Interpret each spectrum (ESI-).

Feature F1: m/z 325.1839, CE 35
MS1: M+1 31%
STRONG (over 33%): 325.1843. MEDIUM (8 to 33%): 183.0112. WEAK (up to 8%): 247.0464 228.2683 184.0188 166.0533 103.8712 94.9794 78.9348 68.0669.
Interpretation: Tentatively Dodecylbenzenesulfonic acid, CCCCCCCCCCCCc1ccc(S(=O)(=O)O)cc1 or a related isomer (C18H30O3S, [M-H]-). Retention time: 377 s.

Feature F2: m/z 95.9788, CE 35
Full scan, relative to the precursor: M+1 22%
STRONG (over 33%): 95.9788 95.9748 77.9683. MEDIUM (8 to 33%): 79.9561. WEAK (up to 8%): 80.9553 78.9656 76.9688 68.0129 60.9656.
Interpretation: Likely inorganic or metal-containing ion. Retention time: 379 s.

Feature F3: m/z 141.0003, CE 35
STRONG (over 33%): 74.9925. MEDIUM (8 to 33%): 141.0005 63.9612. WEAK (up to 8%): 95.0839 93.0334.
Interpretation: Likely inorganic or metal-containing ion. This scan alone may not settle the call. Retention time: 383 s.

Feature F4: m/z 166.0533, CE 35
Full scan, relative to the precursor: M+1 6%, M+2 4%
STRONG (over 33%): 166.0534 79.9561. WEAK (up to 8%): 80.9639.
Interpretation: Likely inorganic or metal-containing ion. This scan alone may not settle the call. Retention time: 384 s.

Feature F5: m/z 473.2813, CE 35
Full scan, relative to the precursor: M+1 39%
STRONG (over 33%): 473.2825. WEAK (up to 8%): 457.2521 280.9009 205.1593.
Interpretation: Composition C28H42O4P-; not identified further. This scan alone may not settle the call. Retention time: 388 s.

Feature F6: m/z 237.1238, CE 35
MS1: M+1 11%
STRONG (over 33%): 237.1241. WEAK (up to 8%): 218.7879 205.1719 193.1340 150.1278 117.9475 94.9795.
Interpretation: Composition C12H17N2O3-; not identified further. This scan alone may not settle the call. Retention time: 390 s.

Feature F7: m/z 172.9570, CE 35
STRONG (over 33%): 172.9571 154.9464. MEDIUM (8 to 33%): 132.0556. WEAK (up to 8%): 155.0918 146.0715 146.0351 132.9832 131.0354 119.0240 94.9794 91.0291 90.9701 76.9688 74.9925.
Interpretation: Likely inorganic or metal-containing ion. This scan alone may not settle the call. Retention time: 392 s.

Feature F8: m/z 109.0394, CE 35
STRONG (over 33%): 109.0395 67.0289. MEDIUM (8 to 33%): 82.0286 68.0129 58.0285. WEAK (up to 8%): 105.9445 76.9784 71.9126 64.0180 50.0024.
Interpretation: Losses from the precursor: HCN to 82.0286, C2H2O to 67.0289. Retention time: 393 s.

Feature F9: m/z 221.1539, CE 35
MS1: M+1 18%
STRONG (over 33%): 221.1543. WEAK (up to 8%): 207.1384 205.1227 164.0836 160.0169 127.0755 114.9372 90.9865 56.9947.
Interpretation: Composition C14H21O2-; not identified further. This scan alone may not settle the call. Retention time: 395 s.

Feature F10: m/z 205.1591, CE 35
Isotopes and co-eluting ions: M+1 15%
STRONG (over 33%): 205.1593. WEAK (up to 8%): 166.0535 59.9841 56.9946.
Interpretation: Tentative composition C14H21O-. This scan alone may not settle the call. Retention time: 396 s.

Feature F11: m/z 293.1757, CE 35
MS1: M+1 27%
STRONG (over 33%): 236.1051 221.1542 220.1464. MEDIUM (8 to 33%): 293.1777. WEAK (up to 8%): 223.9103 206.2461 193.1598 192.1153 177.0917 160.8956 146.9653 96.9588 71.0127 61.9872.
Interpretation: Composition C17H25O4-; not identified further. Retention time: 396 s.

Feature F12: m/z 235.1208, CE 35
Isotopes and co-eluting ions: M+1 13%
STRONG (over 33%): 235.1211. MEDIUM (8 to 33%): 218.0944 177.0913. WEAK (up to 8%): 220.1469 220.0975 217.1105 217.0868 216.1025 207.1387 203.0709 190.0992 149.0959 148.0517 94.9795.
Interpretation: Losses from the precursor: NH3 to 218.0944, H2O to 217.1105. Ranked ion formulas (unconfirmed): C11H15N4O2- (79% of fragment height). If right, neutral C11H16N4O2, [M-H]-. Under C11H15N4O2-: fragments: 218.0944 C11H12N3O2-, 217.1105 C11H13N4O-, 190.0992 C10H12N3O-. Retention time: 398 s.

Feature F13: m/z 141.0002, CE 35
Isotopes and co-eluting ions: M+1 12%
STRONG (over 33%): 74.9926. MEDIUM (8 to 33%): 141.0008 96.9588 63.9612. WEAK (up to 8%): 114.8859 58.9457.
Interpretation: Likely inorganic or metal-containing ion. This scan alone may not settle the call. Retention time: 399 s.

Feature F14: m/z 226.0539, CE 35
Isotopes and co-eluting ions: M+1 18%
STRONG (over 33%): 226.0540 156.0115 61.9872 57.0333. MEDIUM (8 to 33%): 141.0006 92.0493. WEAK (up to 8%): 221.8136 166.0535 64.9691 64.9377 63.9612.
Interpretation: Tentative composition C10H12NO3S-. Retention time: 399 s.

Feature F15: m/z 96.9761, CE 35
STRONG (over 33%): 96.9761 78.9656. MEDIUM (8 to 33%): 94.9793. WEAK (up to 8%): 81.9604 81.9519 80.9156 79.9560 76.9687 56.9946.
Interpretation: Likely inorganic or metal-containing ion. The spectrum may be mixed. Retention time: 399 s.

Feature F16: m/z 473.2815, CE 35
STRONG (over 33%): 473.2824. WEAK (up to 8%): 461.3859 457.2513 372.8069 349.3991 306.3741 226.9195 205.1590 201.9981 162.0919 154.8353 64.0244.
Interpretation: Composition C28H42O4P-; not identified further. This scan alone may not settle the call. Retention time: 400 s.

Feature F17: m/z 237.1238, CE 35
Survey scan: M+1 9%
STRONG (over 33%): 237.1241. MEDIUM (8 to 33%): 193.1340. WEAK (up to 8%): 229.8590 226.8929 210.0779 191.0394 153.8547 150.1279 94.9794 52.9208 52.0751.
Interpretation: Composition C12H17N2O3-; not identified further. This scan alone may not settle the call. Retention time: 401 s.

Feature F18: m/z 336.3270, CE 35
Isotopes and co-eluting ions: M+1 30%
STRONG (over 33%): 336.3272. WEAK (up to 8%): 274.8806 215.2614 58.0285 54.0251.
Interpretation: Tentative composition C22H42NO-. Retention time: 403 s.

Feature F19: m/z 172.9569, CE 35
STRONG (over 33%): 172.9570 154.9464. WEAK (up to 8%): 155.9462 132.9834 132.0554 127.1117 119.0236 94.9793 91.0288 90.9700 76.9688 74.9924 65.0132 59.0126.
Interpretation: Losses from the precursor: H2O to 154.9464. Ranked ion formulas (unconfirmed): C7H3Cl2O- (30% of fragment height). Retention time: 403 s.

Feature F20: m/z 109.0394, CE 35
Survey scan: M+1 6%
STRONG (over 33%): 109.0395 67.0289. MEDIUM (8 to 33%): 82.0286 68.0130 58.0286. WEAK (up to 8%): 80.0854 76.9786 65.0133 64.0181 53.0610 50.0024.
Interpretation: Losses from the precursor: HCN to 82.0286, C2H2O to 67.0289. Retention time: 405 s.

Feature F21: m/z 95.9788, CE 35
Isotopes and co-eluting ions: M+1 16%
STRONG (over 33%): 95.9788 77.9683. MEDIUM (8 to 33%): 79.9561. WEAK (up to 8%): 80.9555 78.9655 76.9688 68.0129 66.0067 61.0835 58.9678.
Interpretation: Likely inorganic or metal-containing ion. Retention time: 407 s.

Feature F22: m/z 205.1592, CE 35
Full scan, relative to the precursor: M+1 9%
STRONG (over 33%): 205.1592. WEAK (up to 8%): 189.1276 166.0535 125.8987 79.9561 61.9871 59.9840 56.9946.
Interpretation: Tentative composition C14H21O-. This scan alone may not settle the call. Retention time: 408 s.

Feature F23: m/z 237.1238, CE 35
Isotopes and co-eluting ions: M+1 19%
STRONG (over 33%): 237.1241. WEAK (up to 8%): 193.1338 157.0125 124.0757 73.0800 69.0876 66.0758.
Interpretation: Tentative composition C12H17N2O3-. This scan alone may not settle the call. Retention time: 413 s.

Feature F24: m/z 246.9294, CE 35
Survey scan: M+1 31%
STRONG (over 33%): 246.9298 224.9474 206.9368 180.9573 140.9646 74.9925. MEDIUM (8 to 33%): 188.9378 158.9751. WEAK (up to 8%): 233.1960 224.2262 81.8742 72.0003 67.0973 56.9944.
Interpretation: Likely inorganic or metal-containing ion. Retention time: 416 s.

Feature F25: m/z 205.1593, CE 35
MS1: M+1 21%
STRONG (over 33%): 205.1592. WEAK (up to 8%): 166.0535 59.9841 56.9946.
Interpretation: Tentative composition C14H21O-. This scan alone may not settle the call. Retention time: 419 s.

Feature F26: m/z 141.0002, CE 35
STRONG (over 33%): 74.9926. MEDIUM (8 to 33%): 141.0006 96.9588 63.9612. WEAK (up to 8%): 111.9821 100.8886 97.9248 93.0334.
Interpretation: Likely inorganic or metal-containing ion. This scan alone may not settle the call. The spectrum may be mixed. Retention time: 422 s.

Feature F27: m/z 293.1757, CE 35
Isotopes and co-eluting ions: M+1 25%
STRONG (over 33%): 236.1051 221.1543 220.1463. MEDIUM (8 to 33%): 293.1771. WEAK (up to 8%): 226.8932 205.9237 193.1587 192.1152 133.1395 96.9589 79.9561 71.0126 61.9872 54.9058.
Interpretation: Composition C17H25O4-; not identified further. This scan alone may not settle the call. Retention time: 423 s.

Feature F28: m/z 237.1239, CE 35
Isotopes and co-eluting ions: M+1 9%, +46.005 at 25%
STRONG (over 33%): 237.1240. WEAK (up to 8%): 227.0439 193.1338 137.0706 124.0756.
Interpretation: Composition C12H17N2O3-; not identified further. This scan alone may not settle the call. Retention time: 426 s.

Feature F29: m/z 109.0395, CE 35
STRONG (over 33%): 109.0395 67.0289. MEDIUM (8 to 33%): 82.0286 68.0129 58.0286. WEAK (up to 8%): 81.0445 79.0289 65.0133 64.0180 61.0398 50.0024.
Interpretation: Losses from the precursor: HCN to 82.0286, C2H2O to 67.0289. Retention time: 429 s.

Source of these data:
MS platform: Q Exactive
Sample metadata: method: HILIC negative mode DDA; treatment: 13C7,15N-labelled homarine; time: 12 hours; dose: 90 nM; material: marine particulate matter on filter; setting: Puget Sound seawater, 8 m depth, summer; latitude and longitude as deposited: 48.15 N, 123.01 W
Dataset: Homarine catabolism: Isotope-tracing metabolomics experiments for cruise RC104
